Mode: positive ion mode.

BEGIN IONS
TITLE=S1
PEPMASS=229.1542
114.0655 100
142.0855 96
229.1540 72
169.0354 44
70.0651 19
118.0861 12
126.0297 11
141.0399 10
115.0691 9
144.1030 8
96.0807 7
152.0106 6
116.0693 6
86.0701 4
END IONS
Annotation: Ion formula C11H21N2O3+; adduct and structure open. This scan alone may not settle the call. Retention 0.3 min.

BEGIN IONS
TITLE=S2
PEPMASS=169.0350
141.0398 100 C4H5N4O2+ loss of CO
152.0086 97
126.0300 52 C4H4N3O2+ loss of HNCO
96.0184 48 C3H2N3O+ loss of C2H3NO2
169.0348 45 C5H5N4O3+ (precursor)
124.0134 27 C4H2N3O2+ loss of CH3NO
124.0502 19
124.0873 19
98.0337 17 C3H4N3O+ loss of C2HNO2
96.0681 16
95.0585 15
123.0548 14
150.0484 10
109.0754 8
96.0443 7
153.0121 7
114.0284 7 C3H4N3O2+ loss of C2HNO
126.0569 7
END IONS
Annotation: [M+H]+ of C5H4N4O3, probably Uric acid, O=c1[nH]c(=O)c2[nH]c(O)nc2[nH]1. Likely class: Imidazopyrimidines. Retention 0.3 min.
Structure candidates for C5H4N4O3 [M+H]+, most likely first: Uric acid, O=c1[nH]c(=O)c2[nH]c(O)nc2[nH]1, p=82%; 2,4-dihydro-1H-pyrazolo[4,3-d]pyrimidine-3,5,7-trione, O=c1[nH]c(=O)c2[nH][nH]c(=O)c2[nH]1, p=4%; none of these, p=14%

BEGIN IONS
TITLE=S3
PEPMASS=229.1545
142.0856 100 C7H12NO2+ loss of C4H9NO
229.1540 76 C11H21N2O3+ (precursor)
70.0653 20 C4H8N+
114.0558 9
96.0799 8 C6H10N+
124.0745 6 C7H10NO+
143.0880 5
114.0910 4 C6H12NO+
END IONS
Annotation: Tentatively Tmap, CC(C(=O)N1CCCC1C(=O)[O-])[N+](C)(C)C (C11H21N2O3, [M]+). Retention 0.4 min.
Structure candidates, most likely first: Tmap, CC(C(=O)N1CCCC1C(=O)[O-])[N+](C)(C)C as [M]+, p=68%; C[N+](C)(C)CCC(=O)N1CCCC1C(=O)O as [M]+ (in silico), p=3%; none of these, p=29%

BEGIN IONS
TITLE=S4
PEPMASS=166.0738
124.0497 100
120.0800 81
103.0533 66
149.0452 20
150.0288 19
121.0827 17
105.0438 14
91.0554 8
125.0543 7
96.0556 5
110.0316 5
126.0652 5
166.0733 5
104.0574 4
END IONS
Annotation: Low-mass fragments fit 120.0800 C8H10N+, 105.0438 C6H5N2+, 103.0533 C8H7+. Retention 0.4 min.

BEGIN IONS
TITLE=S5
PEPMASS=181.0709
138.0656 100 C6H8N3O+ loss of HNCO
181.0712 72 C7H9N4O2+ (precursor)
167.0430 51
148.0386 39
163.0611 34 C7H7N4O+ loss of H2O
110.0698 34 C5H8N3+ loss of C2HNO2
108.0559 28 C5H6N3+ loss of C2H3NO2
123.0431 22
122.0576 21 C5H6N4+•
124.0505 21 C5H6N3O+ loss of C2H3NO
137.0812 19 C6H9N4+ loss of CO2
135.0639 17
140.0436 16
96.0452 15 C5H6NO+ loss of C2H3N3O
91.0534 13
78.0360 11
113.0336 10 C4H5N2O2+ loss of C3H4N2
83.0590 9 C4H7N2+ loss of C3H2N2O2
END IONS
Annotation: C7H9N4O2+; most likely C7H8N4O2 as [M+H]+. No structure assigned. Retention 0.4 min.
Structure candidates for C7H8N4O2 [M+H]+, most likely first: Theobromine, Cn1cnc2c1c(=O)[nH]c(=O)n2C, p=21%; none of these, p=79%

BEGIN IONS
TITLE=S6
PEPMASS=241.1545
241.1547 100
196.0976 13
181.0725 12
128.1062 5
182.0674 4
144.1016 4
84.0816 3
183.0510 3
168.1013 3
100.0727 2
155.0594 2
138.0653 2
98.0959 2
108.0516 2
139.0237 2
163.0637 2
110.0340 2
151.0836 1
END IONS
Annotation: Best ion formula, uncertain: C12H21N2O3+. Retention 0.4 min.

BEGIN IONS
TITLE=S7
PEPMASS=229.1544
142.0858 100 C7H12NO2+ loss of C4H9NO
229.1545 79 C11H21N2O3+ (precursor)
114.0655 25
70.0645 15 C4H8N+
167.0554 11
96.0811 11 C6H10N+
85.0282 11 C4H5O2+
126.0927 7
118.0861 6 C5H12NO2+
114.0916 6 C6H12NO+
143.0863 6
116.0665 6
84.0817 5
98.0619 5
169.0963 4 C8H13N2O2+ loss of C3H8O
END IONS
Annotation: C11H21N2O3+; most likely C11H20N2O3 as [M+H]+. No structure assigned. This scan alone may not settle the call. Retention 0.5 min.

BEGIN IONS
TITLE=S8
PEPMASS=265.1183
130.0499 100 C5H8NO3+ from *C(CCC(N)=O)C(=O)O
84.0447 60 C4H6NO+
120.0789 43
91.0541 38 C7H7+ benzyl/tropylium
136.0759 20 C8H10NO+ from *NC(=O)Cc1ccccc1
100.0758 13 C5H10NO+
166.0884 9
92.0559 8
85.0492 5
101.0725 5
121.0840 5
131.0565 5
207.1078 4
END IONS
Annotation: [M+H]+ of C13H16N2O4, probably Phenylacetylglutamine, NC(=O)CCC(NC(=O)Cc1ccccc1)C(=O)O. Likely class: Carboxylic acids and derivatives. Retention 0.6 min.
Structure candidates for C13H16N2O4 [M+H]+, most likely first: Phenylacetylglutamine, NC(=O)CCC(NC(=O)Cc1ccccc1)C(=O)O, p=80%; none of these, p=20%

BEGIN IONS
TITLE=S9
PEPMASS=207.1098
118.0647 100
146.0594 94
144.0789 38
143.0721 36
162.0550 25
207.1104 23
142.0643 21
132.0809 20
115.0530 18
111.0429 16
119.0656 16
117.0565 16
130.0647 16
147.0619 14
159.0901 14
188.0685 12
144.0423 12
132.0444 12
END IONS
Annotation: Ion formula C9H16N2NaO2+; adduct and structure open. This ion alone may not settle the call. Retention 0.8 min.

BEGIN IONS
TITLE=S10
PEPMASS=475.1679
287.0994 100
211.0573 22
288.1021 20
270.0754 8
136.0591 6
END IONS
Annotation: Formula candidates: C21H28N2NaO9+, score 0.10. Retention 0.9 min.

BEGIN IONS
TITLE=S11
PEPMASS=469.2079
287.1002 100 C15H15N2O4+
288.1021 28
188.0688 19
270.0732 19
130.0505 13 C5H8NO3+
265.1197 10
189.0746 7
146.0602 7 C9H8NO+
129.0631 5
151.0462 5
136.0759 5 C8H10NO+
289.1004 4
169.0578 4
211.0598 4
END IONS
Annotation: Best ion formula, uncertain: C24H29N4O6+. Likely class: Carboxylic acids and derivatives. This scan alone may not settle the call. Retention 1.0 min.

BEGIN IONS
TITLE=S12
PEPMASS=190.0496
162.0544 100 C9H8NO2+ loss of CO
144.0448 47 C9H6NO+ loss of CH2O2
146.0595 40 C9H8NO+ loss of CO2
116.0490 35 C8H6N+ loss of C2H2O3
118.0635 15
163.0600 15
145.0473 10
91.0536 10 C7H7+ loss of C3HNO3
117.0568 9
89.0378 8 C7H5+
147.0644 7
134.0576 5
END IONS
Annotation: [M+H]+ of C10H7NO3, probably Kynurenic acid, O=C(O)c1cc(=O)c2ccccc2[nH]1. Retention 1.3 min.
Structure candidates for C10H7NO3 [M+H]+, most likely first: Kynurenic acid, O=C(O)c1cc(=O)c2ccccc2[nH]1, p=76%; 8-hydroxy-2-quinolinecarboxylic acid, O=C(O)c1ccc2cccc(O)c2n1, p=5%; none of these, p=19%

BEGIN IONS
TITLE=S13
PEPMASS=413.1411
136.0612 100 C5H6N5+ protonated adenine
162.0413 74 C6H4N5O+
281.1003 19
137.0617 7
END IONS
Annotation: [M+H]+ of C15H20N6O8, probably N6-Threonylcarbamoyladenosine, CC(O)C(NC(=O)Nc1ncnc2c1ncn2C1OC(CO)C(O)C1O)C(=O)O. Likely class: Purine nucleosides. Retention 2.2 min.
Structure candidates for C15H20N6O8 [M+H]+, most likely first: N6-Threonylcarbamoyladenosine, CC(O)C(NC(=O)Nc1ncnc2c1ncn2C1OC(CO)C(O)C1O)C(=O)O, p=75%; none of these, p=25%

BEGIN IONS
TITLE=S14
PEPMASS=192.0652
146.0589 100 C9H8NO+ loss of CH2O2
128.0489 69 C9H6N+ loss of CH2O2 + H2O
132.0443 18 C8H6NO+ from *C1C(O)=Nc2ccccc21
147.0596 9
END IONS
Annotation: [M+H]+ of C10H9NO3, probably (2-oxo-2,3-dihydro-1H-indol-3-yl)acetic acid, O=C(O)CC1C(O)=Nc2ccccc21. Likely class: Indoles and derivatives. Retention 2.5 min.
Structure candidates for C10H9NO3 [M+H]+, most likely first: (2-oxo-2,3-dihydro-1H-indol-3-yl)acetic acid, O=C(O)CC1C(O)=Nc2ccccc21, p=88%; none of these, p=12%

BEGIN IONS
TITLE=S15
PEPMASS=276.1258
135.0796 100 C9H11O+
163.0754 49 C10H11O2+
117.0680 37
121.0645 31 C8H9O+
136.0833 29
148.1126 23
93.0694 22 C7H9+
91.0530 20 C7H7+
181.0852 20 C10H13O3+ loss of C2H9NOS
107.0487 17 C7H7O+
122.0599 16
153.0906 16 C9H13O2+
145.0655 11
146.0976 11
105.0674 11
175.1232 9
120.0813 9
134.0950 8
END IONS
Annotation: Best ion formula, uncertain: C12H22NO4S+. Retention 2.7 min.

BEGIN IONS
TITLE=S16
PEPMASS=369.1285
130.0644 100 C9H8N+
176.0700 54 C10H10NO2+
131.0667 13
193.0482 8 C10H9O4+
177.0744 5
END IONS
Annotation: C16H21N2O8+; most likely C16H17NO8 as [M+NH4]+. No structure assigned. Retention 2.7 min.
Structure candidates for C16H17NO8 [M+NH4]+, most likely first: Indolylacetylglucuronide, O=C(Cc1c[nH]c2ccccc12)OC1OC(C(=O)O)C(O)C(O)C1O, p=13%; O=C(O)Cc1cn(C2OC(C(=O)O)C(O)C(O)C2O)c2ccccc12 (in silico), p=4%; none of these, p=83%

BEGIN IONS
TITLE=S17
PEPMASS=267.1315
134.0960 100 C9H12N+
162.0913 20 C10H12NO+
161.1059 17 C10H13N2+
197.1275 17 C10H17N2O2+ loss of C3H2O2
135.0988 14
130.0496 8 C5H8NO3+
131.0467 7
84.0828 6
120.0802 6 C8H10N+
147.0784 5
144.9945 5
84.0452 5 C4H6NO+
END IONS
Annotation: Best ion formula, uncertain: C13H19N2O4+. The call may need more than this one scan. Retention 3.1 min.
Structure candidates for C13H18N2O4 [M+H]+, most likely first: COC(=O)c1cc(NC(CC(C)C)C(=O)O)ccn1, p=14%; COC(=O)c1ccc(NC(CC(C)C)C(=O)O)cn1 (in silico), p=12%; none of these, p=74%

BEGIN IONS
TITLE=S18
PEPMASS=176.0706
130.0645 100 C9H8N+ indolylmethyl (quinolinium)
103.0538 14 C8H7+ loss of C2H3NO2
131.0670 14
END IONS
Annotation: [M+H]+ of C10H9NO2, probably Indole-3-acetic acid, O=C(O)Cc1c[nH]c2ccccc12. Likely class: Indoles and derivatives. Retention 3.3 min.
Structure candidates for C10H9NO2 [M+H]+, most likely first: Indole-3-acetic acid, O=C(O)Cc1c[nH]c2ccccc12, p=71%; none of these, p=29%

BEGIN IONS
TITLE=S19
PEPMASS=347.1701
135.1160 100 C10H15+
141.0182 80 C6H5O4+
107.0855 74 C8H11+
153.1274 60 C10H17O+
85.0275 29 C4H5O2+
95.0854 25 C7H11+
93.0690 23 C7H9+
185.1164 13 C10H17O3+
203.1279 12 C10H19O4+
136.1189 11
154.1283 10
108.0882 8
133.0998 7 C10H13+
91.0546 7 C7H7+
137.1246 6
94.0766 6
287.1435 6
96.0877 5
END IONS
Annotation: C16H27O8+; most likely C16H26O8 as [M+H]+. No structure assigned. Retention 3.4 min.

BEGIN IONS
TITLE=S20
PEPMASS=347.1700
135.1169 100 C10H15+
107.0849 85 C8H11+
153.1272 50 C10H17O+
141.0181 50 C6H5O4+
93.0701 25 C7H9+
95.0856 17 C7H11+
263.0794 17
136.1200 15
245.0705 12
85.0290 11 C4H5O2+
154.1311 10
131.0324 8 C5H7O4+
95.0121 8 C5H3O2+
159.0296 7
147.1137 7
103.0396 7 C4H7O3+
108.0862 7
109.0996 6
END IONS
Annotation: C16H27O8+; most likely C16H26O8 as [M+H]+. No structure assigned. Retention 3.5 min.

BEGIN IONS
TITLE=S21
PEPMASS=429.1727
253.1408 100 C12H22NaO4+
254.1440 19
429.1733 12 C18H30NaO10+ (precursor)
END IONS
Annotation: C18H30NaO10+; most likely C18H30O10 as [M+Na]+. No structure assigned. Retention 3.6 min.

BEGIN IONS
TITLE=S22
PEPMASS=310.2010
167.1062 100 C10H15O2+
85.0281 83 C4H5O2+
156.0760 50
149.0958 46 C10H13O+
251.1276 37 C14H19O4+ loss of C3H9N
156.0111 24
310.2015 23 C17H28NO4+ (precursor)
108.0438 22 C6H6NO+
121.1006 18 C9H13+
92.0494 13 C6H6N+
93.0691 11 C7H9+
144.1029 10
168.1099 7
245.0999 7
252.1318 7
150.0993 6
157.0788 6
125.0597 5 C7H9O2+
END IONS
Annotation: C17H28NO4+; most likely C17H27NO4 as [M+H]+. No structure assigned. Likely class: Fatty Acyls. Retention 3.8 min.

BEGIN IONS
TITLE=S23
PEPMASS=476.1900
300.1572 100
301.1599 25
476.1887 13 C22H31NNaO9+ (precursor)
354.1183 5 C16H20NO8+
END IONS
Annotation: Best ion formula, uncertain: C22H31NNaO9+. Retention 3.8 min.

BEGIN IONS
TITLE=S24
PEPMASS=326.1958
183.1016 100 C10H15O3+
165.0901 74 C10H13O2+
85.0281 57 C4H5O2+
267.1220 21 C14H19O5+ loss of C3H9N
184.1043 11
326.1978 11 C17H28NO5+ (precursor)
166.0943 10
144.1039 8
END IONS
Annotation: Best ion formula, uncertain: C17H28NO5+. Retention 4.2 min.

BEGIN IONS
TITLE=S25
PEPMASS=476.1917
215.0699 100 C13H11O3+
302.1748 95 C18H24NO3+
300.1582 80 C18H22NO3+
112.0746 38 C6H10NO+
169.0641 35 C12H9O+
187.0744 21 C12H11O2+
303.1752 19
216.0725 16
197.0606 14
149.0588 13 C9H9O2+
164.1076 13
301.1628 13
123.0434 12 C7H7O2+
217.0856 11 C13H13O3+
304.1897 10 C18H26NO3+
173.0594 9 C11H9O2+
138.0901 8 C8H12NO+
131.0489 7 C9H7O+
END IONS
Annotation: Best ion formula, uncertain: C24H30NO9+. Retention 4.2 min.

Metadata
Organism or sample type: Homo sapiens
Mass spectrometer: maXis
This injection: treatment: storage in fridge for 24 hours; material: urine
Study: Urine Storage Study 5.16.22
